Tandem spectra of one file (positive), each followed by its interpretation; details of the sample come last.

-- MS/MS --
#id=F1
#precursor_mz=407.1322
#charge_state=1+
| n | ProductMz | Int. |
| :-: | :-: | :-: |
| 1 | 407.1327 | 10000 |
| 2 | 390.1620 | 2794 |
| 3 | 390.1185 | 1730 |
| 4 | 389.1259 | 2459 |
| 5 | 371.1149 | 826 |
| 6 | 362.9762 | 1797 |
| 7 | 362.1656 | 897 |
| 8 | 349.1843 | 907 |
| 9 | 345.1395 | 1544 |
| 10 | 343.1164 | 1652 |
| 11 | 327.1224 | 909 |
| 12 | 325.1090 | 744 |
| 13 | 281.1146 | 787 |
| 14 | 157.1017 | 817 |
Ion formula probably C20H23O9+. tR 224 s.

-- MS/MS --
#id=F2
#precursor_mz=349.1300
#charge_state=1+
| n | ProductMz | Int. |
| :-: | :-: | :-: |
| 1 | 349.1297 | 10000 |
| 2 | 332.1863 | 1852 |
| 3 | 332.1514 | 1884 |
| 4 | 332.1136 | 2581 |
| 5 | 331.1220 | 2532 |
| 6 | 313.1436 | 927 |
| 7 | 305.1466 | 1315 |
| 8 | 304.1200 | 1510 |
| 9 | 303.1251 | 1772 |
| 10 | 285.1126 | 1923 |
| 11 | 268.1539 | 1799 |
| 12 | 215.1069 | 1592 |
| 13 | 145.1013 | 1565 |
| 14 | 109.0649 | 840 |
Ion formula probably C18H21O7+. A better scan would help confirm this. tR 219 s.

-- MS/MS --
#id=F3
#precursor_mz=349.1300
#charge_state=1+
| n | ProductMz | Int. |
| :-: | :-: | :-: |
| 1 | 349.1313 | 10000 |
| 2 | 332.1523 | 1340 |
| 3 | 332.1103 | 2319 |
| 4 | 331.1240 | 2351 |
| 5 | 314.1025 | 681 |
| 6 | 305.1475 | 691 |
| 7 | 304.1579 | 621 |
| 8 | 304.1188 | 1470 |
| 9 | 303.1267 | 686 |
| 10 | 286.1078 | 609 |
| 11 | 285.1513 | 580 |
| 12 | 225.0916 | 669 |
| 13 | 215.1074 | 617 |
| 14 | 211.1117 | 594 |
Unassigned. tR 213 s.

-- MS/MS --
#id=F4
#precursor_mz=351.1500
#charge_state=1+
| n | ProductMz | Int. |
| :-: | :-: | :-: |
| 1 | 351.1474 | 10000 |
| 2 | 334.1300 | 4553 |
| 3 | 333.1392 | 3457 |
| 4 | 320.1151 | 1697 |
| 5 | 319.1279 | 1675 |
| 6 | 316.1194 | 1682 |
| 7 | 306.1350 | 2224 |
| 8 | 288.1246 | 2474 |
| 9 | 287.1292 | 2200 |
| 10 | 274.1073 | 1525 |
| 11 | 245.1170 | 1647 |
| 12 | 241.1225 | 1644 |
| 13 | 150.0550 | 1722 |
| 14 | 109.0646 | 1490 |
Neutral losses: H2O to 333.1392. tR 219 s.

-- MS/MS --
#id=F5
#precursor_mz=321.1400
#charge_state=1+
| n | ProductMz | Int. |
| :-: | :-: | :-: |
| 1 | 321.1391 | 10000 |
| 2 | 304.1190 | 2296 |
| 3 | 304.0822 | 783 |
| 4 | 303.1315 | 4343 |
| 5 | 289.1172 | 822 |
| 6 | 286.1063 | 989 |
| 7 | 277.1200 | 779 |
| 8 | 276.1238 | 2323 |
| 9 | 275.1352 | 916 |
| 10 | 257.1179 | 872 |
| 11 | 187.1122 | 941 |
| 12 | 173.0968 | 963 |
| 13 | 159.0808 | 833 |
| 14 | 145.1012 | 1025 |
Neutral losses: CH2O2 to 275.1352. tR 216 s.

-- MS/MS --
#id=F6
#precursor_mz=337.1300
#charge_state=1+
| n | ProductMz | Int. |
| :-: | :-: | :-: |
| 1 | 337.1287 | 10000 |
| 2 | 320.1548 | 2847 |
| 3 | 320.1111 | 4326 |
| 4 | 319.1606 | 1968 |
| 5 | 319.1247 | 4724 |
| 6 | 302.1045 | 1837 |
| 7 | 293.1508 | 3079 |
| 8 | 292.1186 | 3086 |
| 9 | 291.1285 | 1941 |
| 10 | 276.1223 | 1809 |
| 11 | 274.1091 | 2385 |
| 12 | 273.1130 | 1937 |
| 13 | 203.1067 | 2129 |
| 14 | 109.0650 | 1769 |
No confident match or formula. tR 223 s.

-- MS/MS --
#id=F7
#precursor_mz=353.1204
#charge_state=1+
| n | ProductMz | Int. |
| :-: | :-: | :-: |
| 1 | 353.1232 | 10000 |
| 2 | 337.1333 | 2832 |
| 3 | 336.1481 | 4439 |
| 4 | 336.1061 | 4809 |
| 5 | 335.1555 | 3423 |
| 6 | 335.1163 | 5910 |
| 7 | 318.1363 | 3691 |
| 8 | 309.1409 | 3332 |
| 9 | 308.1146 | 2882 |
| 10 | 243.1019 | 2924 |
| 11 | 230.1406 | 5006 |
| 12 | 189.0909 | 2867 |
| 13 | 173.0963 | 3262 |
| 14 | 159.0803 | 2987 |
Ion formula probably C17H21O8+. A better scan would help confirm this. tR 216 s.

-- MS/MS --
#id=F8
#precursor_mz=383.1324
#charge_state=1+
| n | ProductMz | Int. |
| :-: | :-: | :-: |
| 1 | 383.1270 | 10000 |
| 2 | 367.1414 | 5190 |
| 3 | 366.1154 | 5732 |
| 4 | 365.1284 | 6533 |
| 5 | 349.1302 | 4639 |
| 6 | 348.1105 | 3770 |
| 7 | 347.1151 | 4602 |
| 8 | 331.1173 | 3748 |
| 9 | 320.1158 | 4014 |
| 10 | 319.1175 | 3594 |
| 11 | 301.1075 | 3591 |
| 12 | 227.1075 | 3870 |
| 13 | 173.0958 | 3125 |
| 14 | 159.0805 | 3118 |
Likely calcium adduct ion: CaC16H27N2O4S+. tR 210 s.

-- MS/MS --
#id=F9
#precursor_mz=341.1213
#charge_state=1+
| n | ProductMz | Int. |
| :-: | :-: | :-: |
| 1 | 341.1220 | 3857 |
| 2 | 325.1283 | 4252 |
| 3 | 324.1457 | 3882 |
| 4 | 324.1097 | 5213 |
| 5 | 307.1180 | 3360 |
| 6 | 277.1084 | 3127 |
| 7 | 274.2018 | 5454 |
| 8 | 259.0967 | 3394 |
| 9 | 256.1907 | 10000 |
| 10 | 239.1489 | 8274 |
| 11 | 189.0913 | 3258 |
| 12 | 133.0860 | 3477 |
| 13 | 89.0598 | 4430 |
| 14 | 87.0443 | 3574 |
Ion formula probably C16H21O8+. This spectrum alone may not be enough to confirm it. tR 223 s.
Peaks:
87.0443 C4H7O2+
89.0598 C4H9O2+
133.0860 C6H13O3+
189.0913 C12H13O2+ (loss of C4H8O6)
259.0967 C15H15O4+ (loss of CH6O4)
277.1084 C15H17O5+ (loss of CH2O2 + H2O)
341.1220 C16H21O8+ (precursor)

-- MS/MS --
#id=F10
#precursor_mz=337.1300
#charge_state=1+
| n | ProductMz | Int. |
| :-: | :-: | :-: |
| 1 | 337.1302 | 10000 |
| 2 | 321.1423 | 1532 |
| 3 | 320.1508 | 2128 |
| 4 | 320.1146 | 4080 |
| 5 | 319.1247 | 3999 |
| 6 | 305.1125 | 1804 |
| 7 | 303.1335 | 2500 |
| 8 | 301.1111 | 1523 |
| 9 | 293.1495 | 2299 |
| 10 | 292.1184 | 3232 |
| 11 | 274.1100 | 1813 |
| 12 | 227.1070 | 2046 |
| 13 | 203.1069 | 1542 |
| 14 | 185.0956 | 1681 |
Unknown. tR 217 s.

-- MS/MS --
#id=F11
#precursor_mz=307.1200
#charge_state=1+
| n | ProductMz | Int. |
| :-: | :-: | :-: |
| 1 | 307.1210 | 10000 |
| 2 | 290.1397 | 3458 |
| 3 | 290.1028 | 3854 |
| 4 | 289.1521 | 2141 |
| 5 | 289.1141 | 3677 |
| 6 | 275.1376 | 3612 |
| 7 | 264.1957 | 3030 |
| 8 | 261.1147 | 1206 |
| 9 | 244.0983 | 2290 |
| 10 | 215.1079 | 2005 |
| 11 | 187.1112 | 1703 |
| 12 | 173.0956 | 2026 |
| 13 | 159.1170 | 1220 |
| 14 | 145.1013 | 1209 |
Neutral losses: CH2O2 to 261.1147. Small ions: 159.1170 C12H15+, 145.1013 C11H13+. tR 226 s.

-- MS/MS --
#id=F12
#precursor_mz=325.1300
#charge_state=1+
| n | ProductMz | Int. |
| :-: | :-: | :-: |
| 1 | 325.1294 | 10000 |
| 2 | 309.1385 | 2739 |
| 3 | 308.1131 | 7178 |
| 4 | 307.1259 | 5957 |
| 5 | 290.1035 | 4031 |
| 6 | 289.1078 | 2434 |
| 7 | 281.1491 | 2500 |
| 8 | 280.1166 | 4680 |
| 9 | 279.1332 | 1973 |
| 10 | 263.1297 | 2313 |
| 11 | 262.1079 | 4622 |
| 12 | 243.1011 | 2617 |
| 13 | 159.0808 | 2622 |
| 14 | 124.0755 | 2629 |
Likely calcium adduct ion: CaC13H23N3O4+. tR 213 s.

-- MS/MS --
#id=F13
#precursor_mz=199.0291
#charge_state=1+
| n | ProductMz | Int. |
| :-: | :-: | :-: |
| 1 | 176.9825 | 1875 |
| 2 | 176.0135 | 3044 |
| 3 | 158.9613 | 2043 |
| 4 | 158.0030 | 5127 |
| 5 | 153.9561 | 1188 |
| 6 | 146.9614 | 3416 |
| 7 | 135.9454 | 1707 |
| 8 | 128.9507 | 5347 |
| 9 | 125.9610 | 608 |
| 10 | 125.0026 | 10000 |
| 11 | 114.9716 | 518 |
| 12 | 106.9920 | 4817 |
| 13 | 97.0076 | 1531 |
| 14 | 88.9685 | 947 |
Likely inorganic or metal-containing ion. A better scan would help confirm this. tR 221 s.

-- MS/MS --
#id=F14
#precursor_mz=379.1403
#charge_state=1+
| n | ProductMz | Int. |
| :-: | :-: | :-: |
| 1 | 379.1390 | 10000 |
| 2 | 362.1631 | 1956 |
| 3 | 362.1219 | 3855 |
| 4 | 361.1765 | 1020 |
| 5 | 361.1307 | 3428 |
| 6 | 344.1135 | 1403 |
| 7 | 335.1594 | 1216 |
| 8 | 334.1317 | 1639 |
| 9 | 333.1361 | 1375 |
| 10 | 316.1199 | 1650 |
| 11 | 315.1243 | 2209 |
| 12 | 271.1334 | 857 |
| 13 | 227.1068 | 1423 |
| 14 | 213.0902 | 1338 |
Ion formula probably C19H23O8+. A better scan would help confirm this. tR 223 s.
Peaks:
213.0902 C14H13O2+ (loss of C5H10O6)
227.1068 C15H15O2+ (loss of C4H8O6)
271.1334 C17H19O3+ (loss of C2H4O5)
315.1243 C18H19O5+ (loss of CH2O2 + H2O)
379.1390 C19H23O8+ (precursor)

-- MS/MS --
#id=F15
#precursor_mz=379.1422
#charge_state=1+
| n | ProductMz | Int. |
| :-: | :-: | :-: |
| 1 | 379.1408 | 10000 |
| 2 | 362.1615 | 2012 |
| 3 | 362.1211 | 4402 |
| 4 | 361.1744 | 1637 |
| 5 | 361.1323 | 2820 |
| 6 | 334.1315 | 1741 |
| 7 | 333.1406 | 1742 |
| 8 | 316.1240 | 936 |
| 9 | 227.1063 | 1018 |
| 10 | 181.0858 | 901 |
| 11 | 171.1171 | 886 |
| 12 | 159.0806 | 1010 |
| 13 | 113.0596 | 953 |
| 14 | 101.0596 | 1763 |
Neutral losses: H2O to 361.1323. Small ions: 171.1171 C13H15+. tR 211 s.

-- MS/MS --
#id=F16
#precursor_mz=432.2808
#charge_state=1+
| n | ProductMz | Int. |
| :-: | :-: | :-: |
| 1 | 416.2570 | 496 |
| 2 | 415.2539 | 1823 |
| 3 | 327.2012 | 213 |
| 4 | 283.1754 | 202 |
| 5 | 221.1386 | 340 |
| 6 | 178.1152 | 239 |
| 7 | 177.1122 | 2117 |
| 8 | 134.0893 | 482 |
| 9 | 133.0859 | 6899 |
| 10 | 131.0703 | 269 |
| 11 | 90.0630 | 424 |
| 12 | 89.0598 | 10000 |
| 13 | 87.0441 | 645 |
Likely Nonaethylene glycol, OCCOCCOCCOCCOCCOCCOCCOCCOCCO (C18H38O10, [M+NH4]+). Likely class: Organooxygen compounds. tR 225 s.
Ranked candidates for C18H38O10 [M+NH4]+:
Nonaethylene glycol, OCCOCCOCCOCCOCCOCCOCCOCCOCCO, p=0.88
something else, p=0.12
Peaks:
87.0441 C4H7O2+
89.0598 C4H9O2+
133.0859 C6H13O3+
177.1122 C8H17O4+
415.2539 C18H39O10+ (loss of NH3)

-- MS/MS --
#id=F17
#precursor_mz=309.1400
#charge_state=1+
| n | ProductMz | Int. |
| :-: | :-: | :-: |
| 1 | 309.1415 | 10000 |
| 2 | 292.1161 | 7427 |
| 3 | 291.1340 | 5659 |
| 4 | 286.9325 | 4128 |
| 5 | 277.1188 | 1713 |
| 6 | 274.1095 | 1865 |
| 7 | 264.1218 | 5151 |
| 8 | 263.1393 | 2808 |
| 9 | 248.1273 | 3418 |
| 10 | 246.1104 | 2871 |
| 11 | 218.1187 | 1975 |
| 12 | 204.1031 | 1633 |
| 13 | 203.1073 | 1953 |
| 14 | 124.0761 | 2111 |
Likely calcium adduct ion: CaC12H29O4S+. tR 214 s.

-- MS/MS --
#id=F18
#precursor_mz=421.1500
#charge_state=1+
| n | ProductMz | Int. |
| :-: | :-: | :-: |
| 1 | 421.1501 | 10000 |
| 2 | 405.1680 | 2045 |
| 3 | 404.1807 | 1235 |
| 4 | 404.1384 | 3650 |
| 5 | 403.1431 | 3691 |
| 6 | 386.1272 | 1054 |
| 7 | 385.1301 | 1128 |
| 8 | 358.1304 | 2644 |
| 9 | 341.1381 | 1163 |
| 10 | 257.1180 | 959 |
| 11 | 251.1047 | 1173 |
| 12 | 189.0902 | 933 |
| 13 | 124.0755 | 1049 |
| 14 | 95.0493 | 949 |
Ion formula probably C21H25O9+. A better scan would help confirm this. tR 221 s.

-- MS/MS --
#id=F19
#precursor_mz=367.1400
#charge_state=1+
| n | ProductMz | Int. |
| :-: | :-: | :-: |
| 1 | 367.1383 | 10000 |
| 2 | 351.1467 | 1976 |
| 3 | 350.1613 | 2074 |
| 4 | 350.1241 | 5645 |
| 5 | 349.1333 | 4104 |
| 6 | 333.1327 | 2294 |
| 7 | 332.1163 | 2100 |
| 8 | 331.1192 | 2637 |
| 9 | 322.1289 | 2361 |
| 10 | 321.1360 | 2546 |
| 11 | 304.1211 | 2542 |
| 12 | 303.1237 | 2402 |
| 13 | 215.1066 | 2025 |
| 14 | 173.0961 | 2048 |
Likely calcium adduct ion: CaC15H28O6Na+. tR 220 s.

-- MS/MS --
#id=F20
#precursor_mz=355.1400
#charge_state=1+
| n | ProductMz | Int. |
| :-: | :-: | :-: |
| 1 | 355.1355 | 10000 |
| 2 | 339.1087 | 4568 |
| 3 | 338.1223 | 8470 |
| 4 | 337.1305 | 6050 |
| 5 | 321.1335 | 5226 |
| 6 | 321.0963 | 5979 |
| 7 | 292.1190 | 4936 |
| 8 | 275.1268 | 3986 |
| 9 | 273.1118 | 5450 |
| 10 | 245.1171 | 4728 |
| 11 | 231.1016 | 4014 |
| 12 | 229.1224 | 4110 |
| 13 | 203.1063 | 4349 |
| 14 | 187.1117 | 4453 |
Likely metal adduct ion. tR 216 s.

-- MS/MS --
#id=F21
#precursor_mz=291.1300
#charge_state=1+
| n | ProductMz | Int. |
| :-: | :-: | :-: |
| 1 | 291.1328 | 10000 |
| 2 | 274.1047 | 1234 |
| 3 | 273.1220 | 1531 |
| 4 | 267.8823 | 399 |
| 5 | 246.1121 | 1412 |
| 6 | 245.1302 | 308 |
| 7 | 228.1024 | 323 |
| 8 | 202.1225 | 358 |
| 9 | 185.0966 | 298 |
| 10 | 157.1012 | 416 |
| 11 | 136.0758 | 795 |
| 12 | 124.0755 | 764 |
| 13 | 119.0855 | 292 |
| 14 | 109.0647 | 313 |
Neutral losses: NH3 to 274.1047. Small ions: 119.0855 C9H11+. tR 218 s.

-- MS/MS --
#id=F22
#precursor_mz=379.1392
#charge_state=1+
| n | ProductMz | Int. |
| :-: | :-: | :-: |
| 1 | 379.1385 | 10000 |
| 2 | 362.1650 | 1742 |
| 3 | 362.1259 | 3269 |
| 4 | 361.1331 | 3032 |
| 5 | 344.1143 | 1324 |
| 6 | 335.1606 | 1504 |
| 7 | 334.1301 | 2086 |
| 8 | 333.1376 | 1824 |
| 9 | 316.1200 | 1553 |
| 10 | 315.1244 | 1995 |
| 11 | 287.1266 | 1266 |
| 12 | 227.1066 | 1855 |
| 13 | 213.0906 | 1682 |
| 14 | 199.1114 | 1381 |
Ion formula probably C19H23O8+. tR 217 s.
Peaks:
199.1114 C14H15O+ (loss of C5H8O7)
213.0906 C14H13O2+ (loss of C5H10O6)
227.1066 C15H15O2+ (loss of C4H8O6)
287.1266 C17H19O4+ (loss of C2H4O4)
315.1244 C18H19O5+ (loss of CH2O2 + H2O)
379.1385 C19H23O8+ (precursor)

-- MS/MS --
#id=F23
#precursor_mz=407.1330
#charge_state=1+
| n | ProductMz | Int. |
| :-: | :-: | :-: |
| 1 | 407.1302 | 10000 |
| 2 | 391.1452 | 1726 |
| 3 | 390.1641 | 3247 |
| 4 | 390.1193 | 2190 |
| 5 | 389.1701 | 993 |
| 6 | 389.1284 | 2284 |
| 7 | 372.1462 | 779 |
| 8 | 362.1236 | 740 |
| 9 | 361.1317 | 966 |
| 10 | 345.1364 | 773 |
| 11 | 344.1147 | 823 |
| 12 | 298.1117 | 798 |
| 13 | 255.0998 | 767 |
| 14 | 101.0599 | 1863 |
Small ions: 101.0599 C5H9O2+. tR 212 s.

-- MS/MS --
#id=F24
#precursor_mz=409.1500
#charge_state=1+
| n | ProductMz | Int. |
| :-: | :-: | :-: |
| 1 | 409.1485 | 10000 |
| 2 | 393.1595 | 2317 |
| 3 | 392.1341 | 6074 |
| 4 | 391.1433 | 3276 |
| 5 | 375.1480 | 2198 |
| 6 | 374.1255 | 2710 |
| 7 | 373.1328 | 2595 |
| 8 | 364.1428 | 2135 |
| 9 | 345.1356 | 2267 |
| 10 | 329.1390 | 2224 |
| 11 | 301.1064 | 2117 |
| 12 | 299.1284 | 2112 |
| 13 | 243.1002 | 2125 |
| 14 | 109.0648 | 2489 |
Ion formula probably C20H25O9+. Likely class: Prenol lipids. tR 218 s.
Peaks:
109.0648 C7H9O+
243.1002 C15H15O3+ (loss of C5H10O6)
299.1284 C18H19O4+ (loss of C2H6O5)
301.1064 C17H17O5+ (loss of C3H8O4)
329.1390 C19H21O5+ (loss of CH4O4)
409.1485 C20H25O9+ (precursor)

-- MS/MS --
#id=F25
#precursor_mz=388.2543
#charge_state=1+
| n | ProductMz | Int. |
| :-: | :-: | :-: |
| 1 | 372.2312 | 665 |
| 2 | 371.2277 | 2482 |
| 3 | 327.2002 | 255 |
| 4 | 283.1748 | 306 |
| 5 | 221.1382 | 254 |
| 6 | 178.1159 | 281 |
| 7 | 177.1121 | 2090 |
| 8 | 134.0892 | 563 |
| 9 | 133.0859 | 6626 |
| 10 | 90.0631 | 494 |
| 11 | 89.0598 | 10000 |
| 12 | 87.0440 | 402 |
Likely Octaethylene glycol, OCCOCCOCCOCCOCCOCCOCCOCCO (C16H34O9, [M+NH4]+). Likely class: Organooxygen compounds. tR 212 s.
Ranked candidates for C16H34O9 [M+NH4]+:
Octaethylene glycol, OCCOCCOCCOCCOCCOCCOCCOCCO, p=0.90
something else, p=0.10
Peaks:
87.0440 C4H7O2+
89.0598 C4H9O2+
133.0859 C6H13O3+
177.1121 C8H17O4+
371.2277 C16H35O9+ (loss of NH3)

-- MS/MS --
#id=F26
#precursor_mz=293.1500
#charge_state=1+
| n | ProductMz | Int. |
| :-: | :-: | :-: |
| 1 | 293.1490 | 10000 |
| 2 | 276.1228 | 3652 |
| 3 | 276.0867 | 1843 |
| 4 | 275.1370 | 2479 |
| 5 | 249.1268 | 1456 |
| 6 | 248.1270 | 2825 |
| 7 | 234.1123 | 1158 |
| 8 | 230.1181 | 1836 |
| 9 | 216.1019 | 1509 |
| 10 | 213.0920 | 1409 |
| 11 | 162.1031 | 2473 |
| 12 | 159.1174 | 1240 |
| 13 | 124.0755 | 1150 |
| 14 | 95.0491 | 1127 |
Ion formula probably C15H21N2O4+. tR 225 s.
Ranked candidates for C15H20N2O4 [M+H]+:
Bripiodionen, CC(C)C1OC(=C2C(=O)C(CC(N)=O)N=C2O)C=CC1C, p=0.33
Fusarochromanone, CC1(C)CC(=O)c2c(ccc(C(=O)CC(N)CO)c2N)O1, p=0.06
something else, p=0.61
Peaks:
95.0491 C6H7O+ (loss of C9H14N2O3)
124.0755 C7H10NO+ (loss of C8H11NO3)
159.1174 C12H15+ (loss of C3H6N2O4)
162.1031 C11H14O+•
213.0920 C14H13O2+ (loss of CH8N2O2)
216.1019 C13H14NO2+ (loss of C2H7NO2)
230.1181 C14H16NO2+ (loss of CH5NO2)
234.1123 C13H16NO3+ (loss of C2H5NO)
248.1270 C14H18NO3+ (loss of CH3NO)
276.1228 C15H18NO4+ (loss of NH3)
293.1490 C15H21N2O4+ (precursor)

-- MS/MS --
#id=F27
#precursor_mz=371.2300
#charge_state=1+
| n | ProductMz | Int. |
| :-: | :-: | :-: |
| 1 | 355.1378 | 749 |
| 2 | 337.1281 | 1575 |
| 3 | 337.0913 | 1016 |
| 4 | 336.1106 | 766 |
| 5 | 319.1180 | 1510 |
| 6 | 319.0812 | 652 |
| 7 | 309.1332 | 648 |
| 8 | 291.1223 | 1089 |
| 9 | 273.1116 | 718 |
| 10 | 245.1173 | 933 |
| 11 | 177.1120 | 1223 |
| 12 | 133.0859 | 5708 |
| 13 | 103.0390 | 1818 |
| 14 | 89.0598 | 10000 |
Small ions: 103.0390 C4H7O3+, 89.0598 C4H9O2+. Commonly read as 89.0598 (polyethylene glycol unit), though other structures fit. tR 211 s.

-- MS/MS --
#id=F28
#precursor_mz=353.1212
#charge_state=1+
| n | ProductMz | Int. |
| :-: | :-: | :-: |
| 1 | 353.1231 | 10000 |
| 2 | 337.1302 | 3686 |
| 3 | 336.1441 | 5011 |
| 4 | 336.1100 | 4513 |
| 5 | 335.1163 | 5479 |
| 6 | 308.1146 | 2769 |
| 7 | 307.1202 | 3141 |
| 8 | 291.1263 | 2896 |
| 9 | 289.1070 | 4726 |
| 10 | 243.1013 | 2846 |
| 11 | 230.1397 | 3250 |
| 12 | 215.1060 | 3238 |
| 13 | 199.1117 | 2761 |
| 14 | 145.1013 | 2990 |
Ion formula probably C17H21O8+. A better scan would help confirm this. tR 225 s.
Peaks:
145.1013 C11H13+
199.1117 C14H15O+ (loss of C3H6O7)
215.1060 C14H15O2+ (loss of C3H6O6)
243.1013 C15H15O3+ (loss of C2H6O5)
289.1070 C16H17O5+ (loss of CH2O2 + H2O)
353.1231 C17H21O8+ (precursor)

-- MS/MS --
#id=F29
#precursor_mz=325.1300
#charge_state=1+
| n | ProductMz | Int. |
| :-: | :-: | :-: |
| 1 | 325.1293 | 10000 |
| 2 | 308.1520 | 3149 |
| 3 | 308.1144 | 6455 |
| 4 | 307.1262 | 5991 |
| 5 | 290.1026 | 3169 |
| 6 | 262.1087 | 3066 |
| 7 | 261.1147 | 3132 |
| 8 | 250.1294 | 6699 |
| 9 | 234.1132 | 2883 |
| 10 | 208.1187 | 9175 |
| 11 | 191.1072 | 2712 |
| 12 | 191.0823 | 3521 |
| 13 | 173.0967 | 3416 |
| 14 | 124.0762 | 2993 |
Ion formula probably C16H21O7+. Some main peaks are unassigned, so the spectrum may be mixed. tR 226 s.

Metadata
Source given for the study: environmental samples
MS platform: Q Exactive
Study design: Non-targeted LC-MS/MS of solid-phase (PPL) extracted dissolved organic matter from marine water sampled in a bay. The runs are samples of different extraction volumes plus many blanks; no treatment comparison is designed.
Preparation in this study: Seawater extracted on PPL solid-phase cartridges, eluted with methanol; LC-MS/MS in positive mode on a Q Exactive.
Material: seawater dissolved organic matter
Method: positive mode
Extract: PPL solid-phase extraction
Title: Marine DOM Hawaii K-Bay Survey
Repository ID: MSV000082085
